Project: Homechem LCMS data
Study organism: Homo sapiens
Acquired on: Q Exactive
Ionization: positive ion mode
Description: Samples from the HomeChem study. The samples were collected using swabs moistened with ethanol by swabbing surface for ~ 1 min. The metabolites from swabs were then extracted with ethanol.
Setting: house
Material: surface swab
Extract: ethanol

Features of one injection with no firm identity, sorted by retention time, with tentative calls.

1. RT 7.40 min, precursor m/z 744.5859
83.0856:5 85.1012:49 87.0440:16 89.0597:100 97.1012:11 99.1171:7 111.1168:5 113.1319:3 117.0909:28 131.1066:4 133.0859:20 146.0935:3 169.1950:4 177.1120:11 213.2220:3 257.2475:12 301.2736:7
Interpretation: [M+NH4]+ of C38H78O12; a weak lead is CCCCCCCCCCCCCCCCOCCOCCOCCOCCOCCOCCOCCOCCOCCOCCOCCO or something close to it.
Annotated peaks: 83.0856 C6H11+; 85.1012 C6H13+; 87.0440 C4H7O2+; 89.0597 C4H9O2+; 97.1012 C7H13+; 99.1171 C7H15+; 111.1168 C8H15+; 117.0909 C6H13O2+; 131.1066 C7H15O2+; 133.0859 C6H13O3+; 177.1120 C8H17O4+; 257.2475 C16H33O2+; 301.2736 C18H37O3+

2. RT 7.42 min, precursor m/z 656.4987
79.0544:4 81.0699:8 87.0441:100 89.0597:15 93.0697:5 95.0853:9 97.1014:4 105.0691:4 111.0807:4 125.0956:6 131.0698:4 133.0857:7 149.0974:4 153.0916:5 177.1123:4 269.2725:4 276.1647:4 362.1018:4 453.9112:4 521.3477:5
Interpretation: Low-mass fragments fit 133.0857 C6H13O3+, 95.0853 C7H11+, 93.0697 C7H9+, 89.0597 C4H9O2+, 87.0441 C4H7O2+, 81.0699 C6H9+. Often a marker: 89.0597 (polyethylene glycol unit); isomers are possible. Candidate ion formulas, none certain: C37H71NO6P+ 0.11. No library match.

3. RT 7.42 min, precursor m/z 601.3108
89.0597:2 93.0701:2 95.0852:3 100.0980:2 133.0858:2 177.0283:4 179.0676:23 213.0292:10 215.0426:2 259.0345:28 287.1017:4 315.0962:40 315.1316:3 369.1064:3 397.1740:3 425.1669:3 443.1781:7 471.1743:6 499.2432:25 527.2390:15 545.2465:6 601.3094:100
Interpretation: Ion C28H51NaO10P+, likely [M+Na]+ of C28H51O10P; structure open. This scan alone may not settle the call.
Annotated peaks: 89.0597 C4H9O2+; 93.0701 C7H9+; 95.0852 C7H11+; 133.0858 C6H13O3+; 177.0283 C4H11NaO4P+; 179.0676 C8H12NaO3+; 213.0292 C7H11NaO4P+; 259.0345 C8H13NaO6P+; 287.1017 C11H21NaO5P+; 315.0962 C12H21NaO6P+; 315.1316 C13H25NaO5P+; 369.1064 C15H23NaO7P+; 397.1740 C18H31NaO6P+; 471.1743 C20H33NaO9P+; 527.2390 C24H41NaO9P+; 545.2465 C24H43NaO10P+; 601.3094 C28H51NaO10P+ (precursor)
